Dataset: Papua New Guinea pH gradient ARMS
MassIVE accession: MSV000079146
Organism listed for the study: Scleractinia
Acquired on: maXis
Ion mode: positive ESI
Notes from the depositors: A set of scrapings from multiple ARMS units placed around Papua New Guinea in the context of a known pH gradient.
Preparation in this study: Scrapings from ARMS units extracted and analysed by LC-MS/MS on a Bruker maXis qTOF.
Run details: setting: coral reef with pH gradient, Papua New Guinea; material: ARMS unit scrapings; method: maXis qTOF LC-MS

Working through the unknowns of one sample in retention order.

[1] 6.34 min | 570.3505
strong (>30%): 184.0713 [C5H15NO4P+] 104.1077 [C5H14NO+]
medium (5-30%): 570.3505 552.3462 [C30H51NO6P+ (H2O lost)] 185.0756 105.1150 258.1050
weak (<5%): 107.9669 262.9211 107.0857 338.2479 124.9980 155.0301 75.9642 147.1223 237.1587 426.2475 445.2655
-> Likely the lipid LPC 22:5 (C30H52NO7P, [M+H]+).

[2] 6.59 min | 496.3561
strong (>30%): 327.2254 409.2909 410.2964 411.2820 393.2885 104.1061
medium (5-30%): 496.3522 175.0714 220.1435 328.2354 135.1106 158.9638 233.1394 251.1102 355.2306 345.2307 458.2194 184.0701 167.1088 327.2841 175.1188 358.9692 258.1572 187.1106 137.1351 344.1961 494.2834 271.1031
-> Ion formula probably C26H51NNaO6+. This ion alone may not settle the call.

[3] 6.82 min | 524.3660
strong (>30%): 184.0726 [C5H15NO4P+] 104.1061 [C5H14NO+] 185.0706
medium (5-30%): 258.1090 311.1958 [C14H32O5P+] 386.8403 350.8978 377.2361 340.3091 506.3580 [C26H53NO6P+ (H2O lost)] 297.2319 105.1079 301.1425 [C11H26O7P+] 465.2343 189.1588 205.1205 [C13H17O2+] 520.1361 462.3155 432.1508 125.0039 388.2429 [C16H39NO7P+] 481.3620 [C25H54O6P+ (HNCO lost)] 524.3643 [C26H55NO7P+ precursor] 295.0503 341.3020 [C21H41O3+] 446.2858 262.9326 480.3102 [C23H47NO7P+ (C3H8 lost)]
-> Ion formula probably C26H55NO7P+.

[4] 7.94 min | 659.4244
strong (>30%): 109.1007 [C8H13+] 155.1052 [C9H15O2+] 155.0869 [C12H11+]
medium (5-30%): 228.1499 141.0551 [C7H9O3+] 146.1105 355.2841 [C21H39O4+] 320.3159 297.1509 [C19H21O3+] 168.0857 399.2963 505.1711 135.0783 [C9H11O+] 200.1644 263.1777 [C20H23+] 325.2155 [C22H29O2+] 115.0526 [C9H7+] 145.1026 [C11H13+] 159.0804 [C11H11O+] 225.1596 288.9286 510.2878 151.0690 173.0999 207.1150 [C16H15+] 243.1703 264.1720 292.1854
-> [M+H]+ of C42H58O6; best candidate, uncertain: Fucoxanthin, CC(=O)OC1CC(C)(C)C(=C=CC(C)=CC=CC(C)=CC=CC=C(C)C=CC=C(C)C(=O)CC23OC2(C)CC(O)CC3(C)C)C(C)(O)C1. A better scan would help confirm this.
Candidates for C42H58O6 [M+H]+, with the chance of each: 54% Fucoxanthin, CC(=O)OC1CC(C)(C)C(=C=CC(C)=CC=CC(C)=CC=CC=C(C)C=CC=C(C)C(=O)CC23OC2(C)CC(O)CC3(C)C)C(C)(O)C1; 3% CC(=O)OC1CC(O)C(=C=C(C)C(C)=CC=CC(C)=CC=CC=C(C)C=CC=C(C)C(=O)CC23OC2(C)CC(O)CC3(C)C)C(C)(C)C1; 43% something else

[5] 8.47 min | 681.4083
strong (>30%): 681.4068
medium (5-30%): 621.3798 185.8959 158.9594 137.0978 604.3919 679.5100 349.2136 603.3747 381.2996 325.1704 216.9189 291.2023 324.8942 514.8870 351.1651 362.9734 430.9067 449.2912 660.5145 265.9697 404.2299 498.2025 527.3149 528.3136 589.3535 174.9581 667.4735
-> Ion formula probably C42H58NaO6+. The call may need more than this one scan.

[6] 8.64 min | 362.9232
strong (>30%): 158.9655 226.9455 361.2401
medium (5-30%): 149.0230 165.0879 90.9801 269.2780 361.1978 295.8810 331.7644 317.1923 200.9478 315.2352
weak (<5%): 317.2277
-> Probably not a sample metabolite as such: salt cluster ion, C5H5O10Na6+. A better scan would help confirm this.
